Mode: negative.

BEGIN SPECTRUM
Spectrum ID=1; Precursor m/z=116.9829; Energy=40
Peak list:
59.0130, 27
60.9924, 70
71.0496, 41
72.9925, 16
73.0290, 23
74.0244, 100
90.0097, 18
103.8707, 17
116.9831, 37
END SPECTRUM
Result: Likely formula C3H2O5 ([M-H]-, ion C3HO5-). Some main peaks are unassigned, so the spectrum may be mixed. tR 6.9 min.

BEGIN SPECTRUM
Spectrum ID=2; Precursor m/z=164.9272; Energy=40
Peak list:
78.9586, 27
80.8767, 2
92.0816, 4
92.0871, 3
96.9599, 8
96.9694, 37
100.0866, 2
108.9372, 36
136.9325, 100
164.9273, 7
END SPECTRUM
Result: Reads as inorganic or metal-containing ion. Confidence 0.80. tR 7.0 min.

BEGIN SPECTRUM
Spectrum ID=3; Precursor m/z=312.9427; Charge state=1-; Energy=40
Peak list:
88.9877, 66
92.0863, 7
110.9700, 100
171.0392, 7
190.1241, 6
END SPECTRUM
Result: Reads as inorganic or metal-containing ion. This scan alone may not settle the call. Confidence 0.78. tR 7.0 min.

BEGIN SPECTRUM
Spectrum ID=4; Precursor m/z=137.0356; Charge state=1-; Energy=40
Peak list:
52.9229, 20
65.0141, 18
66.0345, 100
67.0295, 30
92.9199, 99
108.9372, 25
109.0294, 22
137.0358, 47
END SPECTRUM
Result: Composition C6H5N2O2-; not identified further. The spectrum may be mixed. tR 7.0 min.

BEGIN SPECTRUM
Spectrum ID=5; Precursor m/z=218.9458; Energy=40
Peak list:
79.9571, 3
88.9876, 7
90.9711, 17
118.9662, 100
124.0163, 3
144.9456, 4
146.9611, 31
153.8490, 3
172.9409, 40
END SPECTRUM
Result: Reads as inorganic or metal-containing ion. Confidence 0.80. tR 7.0 min.

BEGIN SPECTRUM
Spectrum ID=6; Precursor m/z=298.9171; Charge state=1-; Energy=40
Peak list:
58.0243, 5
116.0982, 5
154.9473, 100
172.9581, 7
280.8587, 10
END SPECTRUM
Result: Reads as inorganic or metal-containing ion. Confidence 0.80. tR 7.0 min.

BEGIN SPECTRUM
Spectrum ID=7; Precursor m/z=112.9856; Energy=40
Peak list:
68.9952, 100 CF3- (CO2 lost)
84.9904, 1
112.9856, 4 precursor
END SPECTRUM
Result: [M-H]- of C2HF3O2, probably Trifluoroacetic acid, O=C(O)C(F)(F)F. Class: Carboxylic acids and derivatives. Confidence 0.81. tR 7.0 min.
Possible structures for C2HF3O2 [M-H]- (probability): Trifluoroacetic acid, O=C(O)C(F)(F)F (81%); other (19%)

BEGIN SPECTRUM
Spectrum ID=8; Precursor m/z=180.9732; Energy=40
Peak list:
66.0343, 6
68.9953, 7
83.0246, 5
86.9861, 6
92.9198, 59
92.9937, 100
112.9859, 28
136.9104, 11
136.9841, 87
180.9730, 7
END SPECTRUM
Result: Reads as inorganic or metal-containing ion. Confidence 0.80. tR 7.0 min.

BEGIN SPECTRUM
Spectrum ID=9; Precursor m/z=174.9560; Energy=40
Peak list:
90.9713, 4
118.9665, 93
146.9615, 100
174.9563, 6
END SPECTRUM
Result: Probably not a sample metabolite as such: calcium adduct ion, CaC3H3O6-. Confidence 0.89. tR 7.0 min.

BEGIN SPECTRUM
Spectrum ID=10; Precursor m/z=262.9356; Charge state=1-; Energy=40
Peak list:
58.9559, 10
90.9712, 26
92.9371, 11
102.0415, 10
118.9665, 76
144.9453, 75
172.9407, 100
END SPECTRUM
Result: Reads as inorganic or metal-containing ion. Confidence 0.80. tR 7.0 min.

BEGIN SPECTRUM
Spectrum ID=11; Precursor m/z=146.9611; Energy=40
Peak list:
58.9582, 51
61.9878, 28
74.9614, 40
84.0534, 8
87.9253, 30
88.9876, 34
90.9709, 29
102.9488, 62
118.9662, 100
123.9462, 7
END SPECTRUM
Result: Reads as inorganic or metal-containing ion. Confidence 0.80. The spectrum may be mixed. tR 7.0 min.

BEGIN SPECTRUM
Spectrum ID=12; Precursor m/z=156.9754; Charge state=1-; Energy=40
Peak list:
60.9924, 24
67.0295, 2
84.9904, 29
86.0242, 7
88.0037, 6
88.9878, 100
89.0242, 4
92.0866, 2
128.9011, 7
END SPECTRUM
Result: Probably not a sample metabolite as such: magnesium adduct ion, MgC5H2O3Na-. Confidence 0.51. tR 7.0 min.

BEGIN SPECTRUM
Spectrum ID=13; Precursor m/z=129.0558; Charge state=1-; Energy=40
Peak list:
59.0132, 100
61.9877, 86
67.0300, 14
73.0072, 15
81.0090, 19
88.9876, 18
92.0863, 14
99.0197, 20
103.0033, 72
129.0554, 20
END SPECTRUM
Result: Composition C6H9O3-; not identified further. This scan alone may not settle the call. Some main peaks are unassigned, so the spectrum may be mixed. tR 7.0 min.

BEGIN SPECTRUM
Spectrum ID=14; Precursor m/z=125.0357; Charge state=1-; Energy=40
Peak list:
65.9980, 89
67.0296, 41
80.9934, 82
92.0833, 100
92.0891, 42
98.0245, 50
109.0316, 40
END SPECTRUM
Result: Likely formula C5H6N2O2 ([M-H]-, ion C5H5N2O2-). Some main peaks are unassigned, so the spectrum may be mixed. tR 7.1 min.

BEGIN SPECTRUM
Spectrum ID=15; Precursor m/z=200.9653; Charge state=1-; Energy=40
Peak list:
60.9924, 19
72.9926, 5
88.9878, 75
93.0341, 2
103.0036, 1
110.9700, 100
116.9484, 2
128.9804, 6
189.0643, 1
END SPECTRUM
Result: Reads as inorganic or metal-containing ion. Confidence 0.80. tR 7.1 min.

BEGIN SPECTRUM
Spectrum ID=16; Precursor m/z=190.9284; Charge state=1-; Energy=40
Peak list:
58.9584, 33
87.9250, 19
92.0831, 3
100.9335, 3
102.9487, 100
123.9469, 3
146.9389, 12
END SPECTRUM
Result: Reads as inorganic or metal-containing ion. Confidence 0.80. tR 7.1 min.

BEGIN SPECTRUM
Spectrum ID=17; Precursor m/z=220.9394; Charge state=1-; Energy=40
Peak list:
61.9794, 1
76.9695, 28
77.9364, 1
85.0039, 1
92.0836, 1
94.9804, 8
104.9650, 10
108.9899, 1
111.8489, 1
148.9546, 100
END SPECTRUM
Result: Reads as inorganic or metal-containing ion. Confidence 0.80. tR 7.1 min.

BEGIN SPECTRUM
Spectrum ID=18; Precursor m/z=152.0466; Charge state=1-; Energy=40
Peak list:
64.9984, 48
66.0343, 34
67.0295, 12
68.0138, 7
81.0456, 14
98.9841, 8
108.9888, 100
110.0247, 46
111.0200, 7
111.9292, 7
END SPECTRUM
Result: Tentative composition C6H6N3O2-. Some main peaks are unassigned, so the spectrum may be mixed. tR 7.1 min.

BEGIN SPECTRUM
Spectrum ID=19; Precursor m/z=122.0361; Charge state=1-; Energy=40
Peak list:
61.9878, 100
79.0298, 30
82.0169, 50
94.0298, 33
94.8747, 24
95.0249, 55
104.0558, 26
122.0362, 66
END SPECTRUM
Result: Composition C5H4N3O-; not identified further. This scan alone may not settle the call. tR 7.1 min.

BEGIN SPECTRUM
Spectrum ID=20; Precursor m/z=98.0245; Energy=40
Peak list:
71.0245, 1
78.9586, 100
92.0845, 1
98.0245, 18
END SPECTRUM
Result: Tentative composition C4H4NO2-. May be an in-source fragment. Some main peaks are unassigned, so the spectrum may be mixed. tR 7.1 min.

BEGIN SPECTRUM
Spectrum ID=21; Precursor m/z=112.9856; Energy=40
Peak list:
68.9952, 100 CF3- (CO2 lost)
112.9856, 4 precursor
END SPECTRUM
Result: [M-H]- of C2HF3O2, probably Trifluoroacetic acid, O=C(O)C(F)(F)F. Class: Carboxylic acids and derivatives. This scan alone may not settle the call. Confidence 0.77. tR 7.2 min.
Possible structures for C2HF3O2 [M-H]- (probability): Trifluoroacetic acid, O=C(O)C(F)(F)F (77%); other (23%)

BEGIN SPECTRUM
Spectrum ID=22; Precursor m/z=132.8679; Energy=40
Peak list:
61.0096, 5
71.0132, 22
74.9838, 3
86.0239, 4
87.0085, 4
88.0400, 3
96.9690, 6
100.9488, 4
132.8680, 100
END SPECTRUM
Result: Unknown. tR 7.2 min.

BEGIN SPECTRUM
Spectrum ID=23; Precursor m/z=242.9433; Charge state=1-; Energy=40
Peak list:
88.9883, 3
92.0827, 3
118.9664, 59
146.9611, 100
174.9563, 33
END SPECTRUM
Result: Reads as inorganic or metal-containing ion. This scan alone may not settle the call. Confidence 0.78. tR 7.2 min.

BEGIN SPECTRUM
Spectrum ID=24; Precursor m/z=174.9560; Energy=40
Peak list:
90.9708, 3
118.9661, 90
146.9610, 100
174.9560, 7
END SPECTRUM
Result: Probably not a sample metabolite as such: calcium adduct ion, CaC3H3O6-. Confidence 0.89. tR 7.2 min.

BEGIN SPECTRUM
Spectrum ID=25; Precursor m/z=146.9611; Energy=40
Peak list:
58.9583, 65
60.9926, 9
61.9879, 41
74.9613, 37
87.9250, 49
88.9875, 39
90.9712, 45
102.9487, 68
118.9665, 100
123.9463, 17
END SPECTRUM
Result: Reads as inorganic or metal-containing ion. Confidence 0.80. The spectrum may be mixed. tR 7.2 min.

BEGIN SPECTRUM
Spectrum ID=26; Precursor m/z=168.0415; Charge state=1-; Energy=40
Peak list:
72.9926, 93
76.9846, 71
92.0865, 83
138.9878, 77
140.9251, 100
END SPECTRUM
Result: Tentative composition C6H6N3O3-. This scan alone may not settle the call. Some main peaks are unassigned, so the spectrum may be mixed. The spectrum may be mixed. tR 7.2 min.

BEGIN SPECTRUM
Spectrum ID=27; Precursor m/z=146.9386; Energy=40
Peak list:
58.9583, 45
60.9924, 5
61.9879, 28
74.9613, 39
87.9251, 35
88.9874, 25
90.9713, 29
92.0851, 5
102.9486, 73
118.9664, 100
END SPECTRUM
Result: Reads as inorganic or metal-containing ion. Confidence 0.80. The spectrum may be mixed. tR 7.2 min.

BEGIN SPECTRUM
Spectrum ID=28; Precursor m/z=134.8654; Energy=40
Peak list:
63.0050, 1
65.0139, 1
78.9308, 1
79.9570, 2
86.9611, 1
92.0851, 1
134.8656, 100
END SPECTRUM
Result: Reads as inorganic or metal-containing ion. This scan alone may not settle the call. Confidence 0.78. tR 7.2 min.

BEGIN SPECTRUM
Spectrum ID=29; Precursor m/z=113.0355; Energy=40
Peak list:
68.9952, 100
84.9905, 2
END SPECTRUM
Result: Likely formula C4H6N2O2 ([M-H]-, ion C4H5N2O2-). Some main peaks are unassigned, so the spectrum may be mixed. The spectrum may be mixed. tR 7.3 min.

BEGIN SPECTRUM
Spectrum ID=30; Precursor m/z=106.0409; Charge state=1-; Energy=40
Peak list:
64.0185, 7 C4H2N- (CH2N2 lost)
65.0139, 7 C3HN2- (C2H3N lost)
65.9979, 3
92.0836, 5
106.0410, 100 precursor
END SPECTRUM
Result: Tentative composition C5H4N3-. Confidence 0.53. tR 7.3 min.

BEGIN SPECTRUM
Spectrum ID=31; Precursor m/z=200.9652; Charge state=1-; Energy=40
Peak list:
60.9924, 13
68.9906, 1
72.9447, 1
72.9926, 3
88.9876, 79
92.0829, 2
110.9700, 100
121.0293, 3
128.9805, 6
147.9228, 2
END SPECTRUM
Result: Reads as inorganic or metal-containing ion. Confidence 0.80. tR 7.3 min.

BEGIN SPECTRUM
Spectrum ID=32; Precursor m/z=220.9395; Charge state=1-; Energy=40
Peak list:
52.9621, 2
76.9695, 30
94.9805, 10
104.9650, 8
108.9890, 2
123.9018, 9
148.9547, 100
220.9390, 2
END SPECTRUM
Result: Reads as inorganic or metal-containing ion. Confidence 0.80. tR 7.3 min.

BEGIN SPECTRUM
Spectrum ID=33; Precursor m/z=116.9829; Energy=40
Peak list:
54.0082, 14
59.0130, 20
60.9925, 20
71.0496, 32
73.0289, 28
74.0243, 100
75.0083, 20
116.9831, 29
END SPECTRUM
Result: Likely formula C3H2O5 ([M-H]-, ion C3HO5-). Some main peaks are unassigned, so the spectrum may be mixed. tR 7.3 min.

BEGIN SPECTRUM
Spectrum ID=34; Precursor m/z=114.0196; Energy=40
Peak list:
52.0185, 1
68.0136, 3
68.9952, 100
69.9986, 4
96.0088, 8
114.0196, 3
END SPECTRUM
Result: Likely formula C4H5NO3 ([M-H]-, ion C4H4NO3-). Some main peaks are unassigned, so the spectrum may be mixed. tR 7.3 min.

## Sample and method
Source: Canis lupus familiaris
Mass spectrometer: Thermo Q Exactive Orbitrap
This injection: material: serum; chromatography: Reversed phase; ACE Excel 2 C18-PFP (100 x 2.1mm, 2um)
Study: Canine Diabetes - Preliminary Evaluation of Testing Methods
